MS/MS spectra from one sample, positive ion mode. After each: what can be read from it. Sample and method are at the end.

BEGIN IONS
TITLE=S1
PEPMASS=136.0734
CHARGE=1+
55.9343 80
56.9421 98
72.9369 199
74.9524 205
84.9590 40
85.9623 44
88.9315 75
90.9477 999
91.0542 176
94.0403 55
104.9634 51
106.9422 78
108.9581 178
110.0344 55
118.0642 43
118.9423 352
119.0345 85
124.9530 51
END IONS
Likely inorganic or metal-containing ion. RT 1.1 min.

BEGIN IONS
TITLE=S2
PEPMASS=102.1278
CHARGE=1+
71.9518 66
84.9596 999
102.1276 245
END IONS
Best ion formula, uncertain: C6H16N+. Much of the strong signal is not assigned to this ion. RT 1.1 min.

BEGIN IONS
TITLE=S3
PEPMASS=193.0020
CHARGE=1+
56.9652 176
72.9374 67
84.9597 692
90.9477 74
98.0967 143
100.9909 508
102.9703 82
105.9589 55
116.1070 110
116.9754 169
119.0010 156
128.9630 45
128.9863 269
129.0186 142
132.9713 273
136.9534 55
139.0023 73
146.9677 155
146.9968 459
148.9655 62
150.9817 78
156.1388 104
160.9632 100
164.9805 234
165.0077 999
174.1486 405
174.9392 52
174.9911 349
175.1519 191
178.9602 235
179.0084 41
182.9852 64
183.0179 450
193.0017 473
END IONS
Reads as calcium adduct ion (CaC4H9O6+). RT 1.1 min.

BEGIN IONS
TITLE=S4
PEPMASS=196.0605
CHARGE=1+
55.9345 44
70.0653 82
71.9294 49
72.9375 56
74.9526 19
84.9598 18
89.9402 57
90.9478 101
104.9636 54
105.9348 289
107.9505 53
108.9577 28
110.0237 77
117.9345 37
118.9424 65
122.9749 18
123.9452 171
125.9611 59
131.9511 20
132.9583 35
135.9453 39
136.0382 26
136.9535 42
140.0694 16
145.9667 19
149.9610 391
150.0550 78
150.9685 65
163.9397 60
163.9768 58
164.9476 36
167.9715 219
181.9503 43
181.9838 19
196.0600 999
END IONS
The ion is C9H10NO4+. May be an in-source fragment. Much of the strong signal is not assigned to this ion. RT 1.1 min.

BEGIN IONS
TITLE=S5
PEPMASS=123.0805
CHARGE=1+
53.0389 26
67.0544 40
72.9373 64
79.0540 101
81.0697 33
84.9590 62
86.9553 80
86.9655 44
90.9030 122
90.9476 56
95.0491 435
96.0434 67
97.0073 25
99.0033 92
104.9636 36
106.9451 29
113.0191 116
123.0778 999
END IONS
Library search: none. Tentative formulas, best first: C8H11O+ (score 0.30, explains 34%). Neutral losses: C2H4 to 95.0491. RT 1.1 min.

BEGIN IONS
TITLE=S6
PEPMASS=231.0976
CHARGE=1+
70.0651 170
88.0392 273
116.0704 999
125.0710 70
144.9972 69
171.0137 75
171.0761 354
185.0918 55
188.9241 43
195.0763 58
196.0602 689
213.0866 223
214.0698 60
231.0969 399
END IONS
Likely Aspartyl-proline, NC(CC(=O)O)C(=O)N1CCCC1C(=O)O or a close isomer (C9H14N2O5, [M+H]+). RT 1.1 min.
Annotated peaks: m/z 70.0651 C4H8N+ | m/z 88.0392 C3H6NO2+ | m/z 116.0704 C5H10NO2+ | m/z 125.0710 C6H9N2O+ | m/z 171.0761 C7H11N2O3+ (C2H4O2 lost) | m/z 185.0918 C8H13N2O3+ (CH2O2 lost) | m/z 195.0763 C9H11N2O3+ (2 H2O lost) | m/z 196.0602 C9H10NO4+ (H2O + NH3 lost) | m/z 213.0866 C9H13N2O4+ (H2O lost) | m/z 214.0698 C9H12NO5+ (NH3 lost) | m/z 231.0969 C9H15N2O5+ (precursor)
Ranked candidates for C9H14N2O5 [M+H]+: 0.71 Aspartyl-proline, NC(CC(=O)O)C(=O)N1CCCC1C(=O)O | 0.29 none of these

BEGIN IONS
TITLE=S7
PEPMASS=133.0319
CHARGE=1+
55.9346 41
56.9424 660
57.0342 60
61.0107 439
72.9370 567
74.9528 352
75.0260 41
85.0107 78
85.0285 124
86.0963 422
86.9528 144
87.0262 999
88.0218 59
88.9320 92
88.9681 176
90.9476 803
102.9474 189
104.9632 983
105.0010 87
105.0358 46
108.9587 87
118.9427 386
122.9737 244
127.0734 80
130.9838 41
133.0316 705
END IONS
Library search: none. Formula: undetermined. Neutral losses: CH2O2 to 87.0262, CH4S to 85.0285. RT 1.1 min.

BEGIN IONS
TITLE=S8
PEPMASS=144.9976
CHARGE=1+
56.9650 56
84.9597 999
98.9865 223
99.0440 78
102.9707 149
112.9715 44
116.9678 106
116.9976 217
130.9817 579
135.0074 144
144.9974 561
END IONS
Likely inorganic or metal-containing ion. RT 1.1 min.

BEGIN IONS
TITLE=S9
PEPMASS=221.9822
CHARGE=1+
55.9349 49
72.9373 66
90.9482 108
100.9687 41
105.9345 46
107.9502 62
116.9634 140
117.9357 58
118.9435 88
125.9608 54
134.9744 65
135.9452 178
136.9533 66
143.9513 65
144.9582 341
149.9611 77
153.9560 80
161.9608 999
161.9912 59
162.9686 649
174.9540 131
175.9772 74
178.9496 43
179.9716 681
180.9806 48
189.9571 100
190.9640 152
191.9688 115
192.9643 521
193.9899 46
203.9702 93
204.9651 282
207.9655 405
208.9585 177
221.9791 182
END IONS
Likely inorganic or metal-containing ion. RT 1.1 min.

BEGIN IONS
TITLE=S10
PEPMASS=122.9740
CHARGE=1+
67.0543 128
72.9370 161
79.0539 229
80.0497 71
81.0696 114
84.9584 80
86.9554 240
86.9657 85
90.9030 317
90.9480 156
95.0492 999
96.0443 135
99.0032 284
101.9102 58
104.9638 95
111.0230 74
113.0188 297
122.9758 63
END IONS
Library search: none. Formula: undetermined. Neutral losses: CH4O to 90.9480. RT 1.1 min.

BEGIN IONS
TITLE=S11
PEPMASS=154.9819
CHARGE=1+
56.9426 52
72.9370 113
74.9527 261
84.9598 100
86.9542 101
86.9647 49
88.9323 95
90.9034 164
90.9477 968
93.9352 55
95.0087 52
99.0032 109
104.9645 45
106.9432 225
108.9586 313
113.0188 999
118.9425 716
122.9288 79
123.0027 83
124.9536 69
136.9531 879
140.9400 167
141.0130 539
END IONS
Likely inorganic or metal-containing ion. RT 1.1 min.

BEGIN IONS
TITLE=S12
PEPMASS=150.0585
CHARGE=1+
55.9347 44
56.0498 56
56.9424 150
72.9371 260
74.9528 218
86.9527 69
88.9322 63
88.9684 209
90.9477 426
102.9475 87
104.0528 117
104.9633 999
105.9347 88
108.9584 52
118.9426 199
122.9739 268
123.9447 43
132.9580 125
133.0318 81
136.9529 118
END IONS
The ion is C5H12NO2S+. Much of the strong signal is not assigned to this ion. RT 1.1 min.

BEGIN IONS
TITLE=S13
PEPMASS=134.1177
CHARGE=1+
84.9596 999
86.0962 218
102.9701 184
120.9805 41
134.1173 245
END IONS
The ion is C6H16NO2+. Much of the strong signal is not assigned to this ion. RT 1.1 min.

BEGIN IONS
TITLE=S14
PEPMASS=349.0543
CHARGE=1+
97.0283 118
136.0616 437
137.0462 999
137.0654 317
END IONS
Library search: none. Formula: undetermined. RT 1.1 min.

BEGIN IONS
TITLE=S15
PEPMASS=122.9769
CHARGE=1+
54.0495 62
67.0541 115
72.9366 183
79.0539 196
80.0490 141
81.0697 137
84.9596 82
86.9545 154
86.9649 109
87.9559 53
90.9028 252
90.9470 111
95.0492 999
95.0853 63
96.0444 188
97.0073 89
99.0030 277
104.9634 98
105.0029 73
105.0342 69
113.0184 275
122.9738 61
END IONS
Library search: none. Formula: undetermined. Neutral losses: 2 H2O to 86.9545. RT 1.1 min.

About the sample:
Sample origin: Mus musculus
Acquired on: Q Exactive HF
Study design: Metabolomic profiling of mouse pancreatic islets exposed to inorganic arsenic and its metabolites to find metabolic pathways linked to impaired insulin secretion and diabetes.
Sample metadata: material: pancreatic islets
Dataset: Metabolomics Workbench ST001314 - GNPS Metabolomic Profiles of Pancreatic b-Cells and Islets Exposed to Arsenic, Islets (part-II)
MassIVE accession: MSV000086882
